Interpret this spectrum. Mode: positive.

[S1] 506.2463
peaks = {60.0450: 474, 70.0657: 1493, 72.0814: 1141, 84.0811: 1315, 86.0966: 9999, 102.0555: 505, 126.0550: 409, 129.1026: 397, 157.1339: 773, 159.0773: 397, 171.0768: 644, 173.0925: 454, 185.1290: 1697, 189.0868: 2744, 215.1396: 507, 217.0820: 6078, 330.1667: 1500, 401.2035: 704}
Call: Small ions: 171.0768 C7H11N2O3+, 157.1339 C8H17N2O+, 102.0555 C4H8NO2+, 86.0966 C5H12N+, 84.0811 C5H10N+, 72.0814 C4H10N+, 70.0657 C4H8N+. Often a marker: 86.0966 (leucine or isoleucine immonium); isomers are possible. RT 0.5 min.
